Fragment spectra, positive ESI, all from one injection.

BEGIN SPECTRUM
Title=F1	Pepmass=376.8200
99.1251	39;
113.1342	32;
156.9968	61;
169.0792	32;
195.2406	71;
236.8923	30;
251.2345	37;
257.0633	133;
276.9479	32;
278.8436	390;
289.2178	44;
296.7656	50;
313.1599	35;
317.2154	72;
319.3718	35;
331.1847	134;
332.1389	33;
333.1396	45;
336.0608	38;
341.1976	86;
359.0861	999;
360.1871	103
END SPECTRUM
Reads as inorganic or metal-containing ion. This scan alone may not settle the call. (p = 0.78). Retention 2.2 min.

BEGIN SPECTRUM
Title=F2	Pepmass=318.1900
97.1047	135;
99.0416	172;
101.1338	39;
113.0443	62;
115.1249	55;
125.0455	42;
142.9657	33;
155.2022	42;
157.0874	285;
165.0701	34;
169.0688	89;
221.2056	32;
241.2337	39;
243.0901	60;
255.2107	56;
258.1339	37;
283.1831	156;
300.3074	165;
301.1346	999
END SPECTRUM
Composition C15H28NO6+; not identified further. This scan alone may not settle the call. Some main peaks are unassigned, so the spectrum may be mixed. Retention 2.4 min.

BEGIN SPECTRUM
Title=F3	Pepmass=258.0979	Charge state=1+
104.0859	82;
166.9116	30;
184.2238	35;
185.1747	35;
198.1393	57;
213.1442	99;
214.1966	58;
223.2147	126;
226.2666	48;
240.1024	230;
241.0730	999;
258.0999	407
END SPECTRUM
Neutral losses: NH3 to 241.0730. Retention 2.4 min.

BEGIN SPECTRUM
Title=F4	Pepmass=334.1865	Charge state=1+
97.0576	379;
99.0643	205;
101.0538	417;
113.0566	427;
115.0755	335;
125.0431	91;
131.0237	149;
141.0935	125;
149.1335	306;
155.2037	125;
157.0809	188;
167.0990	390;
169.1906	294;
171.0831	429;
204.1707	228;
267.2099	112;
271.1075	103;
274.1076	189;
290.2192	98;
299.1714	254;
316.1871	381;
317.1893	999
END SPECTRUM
Composition C15H28NO7+; not identified further. This scan alone may not settle the call. Some main peaks are unassigned, so the spectrum may be mixed. Retention 2.5 min.

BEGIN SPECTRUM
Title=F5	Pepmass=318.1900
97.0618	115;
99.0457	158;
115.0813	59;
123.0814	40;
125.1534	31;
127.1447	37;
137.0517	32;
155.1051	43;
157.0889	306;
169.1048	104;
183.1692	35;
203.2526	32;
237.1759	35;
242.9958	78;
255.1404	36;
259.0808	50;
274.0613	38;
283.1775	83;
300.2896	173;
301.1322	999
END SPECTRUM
Composition C15H28NO6+; not identified further. This scan alone may not settle the call. Some main peaks are unassigned, so the spectrum may be mixed. Retention 3.3 min.

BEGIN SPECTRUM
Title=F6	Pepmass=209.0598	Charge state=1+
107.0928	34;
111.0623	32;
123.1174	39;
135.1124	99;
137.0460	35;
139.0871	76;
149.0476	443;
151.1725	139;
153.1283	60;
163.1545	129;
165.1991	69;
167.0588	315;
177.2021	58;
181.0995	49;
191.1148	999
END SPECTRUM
Unassigned. Retention 3.7 min.

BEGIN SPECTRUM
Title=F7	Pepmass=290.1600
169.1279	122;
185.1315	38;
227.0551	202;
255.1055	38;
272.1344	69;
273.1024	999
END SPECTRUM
Composition C13H24NO6+; not identified further. This scan alone may not settle the call. Some main peaks are unassigned, so the spectrum may be mixed. Retention 4.0 min.

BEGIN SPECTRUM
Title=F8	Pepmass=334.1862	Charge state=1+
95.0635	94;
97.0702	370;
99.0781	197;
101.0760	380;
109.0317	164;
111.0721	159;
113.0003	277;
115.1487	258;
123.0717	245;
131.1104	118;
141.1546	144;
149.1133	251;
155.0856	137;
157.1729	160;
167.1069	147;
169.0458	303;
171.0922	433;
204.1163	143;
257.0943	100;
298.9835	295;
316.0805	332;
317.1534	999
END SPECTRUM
By mass alone: 155.0856 C12H11+, 115.1487 C8H19+. Retention 4.0 min.

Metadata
Mass spectrometer: LTQ Velos ETD
This injection: method: LC-MS/MS lipidomics, positive mode; run type: blank
Title: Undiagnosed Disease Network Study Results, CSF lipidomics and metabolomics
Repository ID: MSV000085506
